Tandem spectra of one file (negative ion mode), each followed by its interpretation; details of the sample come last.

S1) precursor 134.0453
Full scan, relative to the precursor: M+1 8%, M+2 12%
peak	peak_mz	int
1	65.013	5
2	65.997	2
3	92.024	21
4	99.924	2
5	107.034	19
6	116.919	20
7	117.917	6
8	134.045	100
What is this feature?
Losses from the precursor: HCN to 107.034. RT 739 s. CE 30.

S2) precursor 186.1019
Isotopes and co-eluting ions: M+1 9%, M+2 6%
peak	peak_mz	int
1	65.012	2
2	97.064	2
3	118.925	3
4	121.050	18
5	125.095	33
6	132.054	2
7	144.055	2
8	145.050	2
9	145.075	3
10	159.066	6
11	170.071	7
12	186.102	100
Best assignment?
Unassigned. RT 740 s. CE 30.

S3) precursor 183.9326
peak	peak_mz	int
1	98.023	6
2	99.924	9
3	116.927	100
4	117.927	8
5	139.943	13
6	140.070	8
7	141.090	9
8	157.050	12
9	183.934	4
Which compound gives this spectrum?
Likely inorganic or metal-containing ion. RT 740 s. CE 30.

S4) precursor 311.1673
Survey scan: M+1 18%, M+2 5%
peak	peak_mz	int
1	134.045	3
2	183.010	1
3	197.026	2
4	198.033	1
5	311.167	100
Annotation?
Ion formula C17H27O3S-; adduct and structure open. Class: Benzene and substituted derivatives. RT 743 s. CE 30.
Fragment ions: 183.010 = C8H7O3S- (C9H20 lost); 197.026 = C9H9O3S- (C8H18 lost); 198.033 = C9H10O3S-•; 311.167 = C17H27O3S- (precursor)

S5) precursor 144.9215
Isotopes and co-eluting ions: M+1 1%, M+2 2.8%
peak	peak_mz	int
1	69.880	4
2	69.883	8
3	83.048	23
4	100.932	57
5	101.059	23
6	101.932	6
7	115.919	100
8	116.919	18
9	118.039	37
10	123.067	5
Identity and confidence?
Likely inorganic or metal-containing ion. RT 743 s. CE 30.

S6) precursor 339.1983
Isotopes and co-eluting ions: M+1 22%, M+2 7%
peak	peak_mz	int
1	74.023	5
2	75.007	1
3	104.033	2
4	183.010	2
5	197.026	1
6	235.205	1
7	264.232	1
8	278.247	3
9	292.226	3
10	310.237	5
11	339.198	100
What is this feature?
Best ion formula, uncertain: C19H31O3S-. This scan alone may not settle the call. RT 744 s. CE 30.

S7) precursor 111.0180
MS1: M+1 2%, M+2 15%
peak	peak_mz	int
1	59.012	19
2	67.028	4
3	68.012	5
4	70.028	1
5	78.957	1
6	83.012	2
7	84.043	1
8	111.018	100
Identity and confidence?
Losses from the precursor: HNCO to 68.012, CO2 to 67.028. RT 745 s. CE 30.

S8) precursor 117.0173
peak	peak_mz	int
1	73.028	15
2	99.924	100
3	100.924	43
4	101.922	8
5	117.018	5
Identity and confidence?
Likely inorganic or metal-containing ion. The spectrum may be mixed. RT 745 s. CE 30.

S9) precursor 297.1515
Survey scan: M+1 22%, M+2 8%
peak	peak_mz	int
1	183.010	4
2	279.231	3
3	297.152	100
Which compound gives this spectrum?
[M-H]- of C16H26O3S; a weak lead is C10-LAS, CCCCCCC(CCC)c1ccc(S(=O)(=O)O)cc1 or something close to it. Class: Benzene and substituted derivatives. This scan alone may not settle the call. RT 746 s. CE 30.
Fragment ions: 183.010 = C8H7O3S- (C8H18 lost); 297.152 = C16H25O3S- (precursor)
Structure candidates for C16H26O3S [M-H]-, most likely first: 4-decylbenzenesulfonic acid, CCCCCCCCCCc1ccc(S(=O)(=O)O)cc1 0.16; C10-LAS, CCCCCCC(CCC)c1ccc(S(=O)(=O)O)cc1 0.04; not listed 0.80

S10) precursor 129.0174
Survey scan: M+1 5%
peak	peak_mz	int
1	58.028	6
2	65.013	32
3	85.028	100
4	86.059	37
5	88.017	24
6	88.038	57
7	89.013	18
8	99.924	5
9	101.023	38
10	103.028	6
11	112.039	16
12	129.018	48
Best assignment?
Losses from the precursor: CO to 101.023, CO2 to 85.028. RT 747 s. CE 30.

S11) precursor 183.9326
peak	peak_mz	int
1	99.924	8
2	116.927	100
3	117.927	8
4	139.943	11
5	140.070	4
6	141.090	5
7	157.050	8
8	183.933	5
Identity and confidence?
Likely inorganic or metal-containing ion. RT 747 s. CE 30.

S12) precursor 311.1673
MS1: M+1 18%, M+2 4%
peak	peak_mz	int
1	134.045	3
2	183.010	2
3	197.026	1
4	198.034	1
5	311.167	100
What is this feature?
Ion formula C17H27O3S-; adduct and structure open. RT 748 s. CE 30.
Fragment ions: 183.010 = C8H7O3S- (C9H20 lost); 197.026 = C9H9O3S- (C8H18 lost); 198.034 = C9H10O3S-•; 311.167 = C17H27O3S- (precursor)

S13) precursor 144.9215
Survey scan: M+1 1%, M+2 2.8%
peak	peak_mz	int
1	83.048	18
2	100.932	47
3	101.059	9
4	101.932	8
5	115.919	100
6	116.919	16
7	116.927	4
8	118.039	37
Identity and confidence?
Likely inorganic or metal-containing ion. RT 749 s. CE 30.

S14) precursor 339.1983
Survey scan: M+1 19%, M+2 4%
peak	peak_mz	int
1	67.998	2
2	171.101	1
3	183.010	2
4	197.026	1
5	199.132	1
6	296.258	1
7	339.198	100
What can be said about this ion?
Ion C19H31O3S-, likely [M-H]- of C19H32O3S; structure open. This scan alone may not settle the call. RT 749 s. CE 30.
Fragment ions: 171.101 = C9H15O3- (C10H16S lost); 183.010 = C8H7O3S- (C11H24 lost); 197.026 = C9H9O3S- (C10H22 lost); 199.132 = C11H19O3- (C8H12S lost); 339.198 = C19H31O3S- (precursor)
Structure candidates for C19H32O3S [M-H]-, most likely first: 4-tridecan-3-ylbenzenesulfonic acid, CCCCCCCCCCC(CC)c1ccc(S(=O)(=O)O)cc1 0.40; 4-tridecylbenzenesulfonic acid, CCCCCCCCCCCCCc1ccc(S(=O)(=O)O)cc1 0.07; not listed 0.53

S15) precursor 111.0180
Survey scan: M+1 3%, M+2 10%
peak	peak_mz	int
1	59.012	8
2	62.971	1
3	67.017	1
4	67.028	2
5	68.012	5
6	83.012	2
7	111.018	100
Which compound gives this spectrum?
Losses from the precursor: HNCO to 68.012, CO2 to 67.028. RT 750 s. CE 30.

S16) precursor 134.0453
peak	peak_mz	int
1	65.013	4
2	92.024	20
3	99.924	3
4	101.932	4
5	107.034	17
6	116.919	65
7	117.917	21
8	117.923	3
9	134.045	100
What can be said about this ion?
Losses from the precursor: HCN to 107.034. RT 751 s. CE 30.

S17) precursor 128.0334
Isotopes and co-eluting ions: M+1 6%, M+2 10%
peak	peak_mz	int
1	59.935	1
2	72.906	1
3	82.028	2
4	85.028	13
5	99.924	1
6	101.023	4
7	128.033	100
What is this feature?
Losses from the precursor: HCN to 101.023, HNCO to 85.028, CH2O2 to 82.028. RT 751 s. CE 30.

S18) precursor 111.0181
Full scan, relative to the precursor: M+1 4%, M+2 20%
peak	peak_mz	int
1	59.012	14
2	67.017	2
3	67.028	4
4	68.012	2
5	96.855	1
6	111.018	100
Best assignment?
Losses from the precursor: HNCO to 68.012, CO2 to 67.028. RT 756 s. CE 30.

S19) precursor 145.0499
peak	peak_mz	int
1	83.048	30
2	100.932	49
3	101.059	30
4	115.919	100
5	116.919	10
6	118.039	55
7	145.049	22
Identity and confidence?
Ion formula C6H9O4-; adduct and structure open. Some main peaks are unassigned, so the spectrum may be mixed. The spectrum may be mixed. RT 757 s. CE 30.

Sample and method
Source: Homo sapiens
Study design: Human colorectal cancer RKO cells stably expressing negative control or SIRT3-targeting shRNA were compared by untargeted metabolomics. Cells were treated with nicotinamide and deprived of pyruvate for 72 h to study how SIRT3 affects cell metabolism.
Genotype: wild type (negative control shRNA)
Material: colorectal cancer cells
Strain: RKO
Treatment: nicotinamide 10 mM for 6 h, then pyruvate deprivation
Time: 72 h pyruvate deprivation
Method: negative mode, HSS T3 reversed phase
Study: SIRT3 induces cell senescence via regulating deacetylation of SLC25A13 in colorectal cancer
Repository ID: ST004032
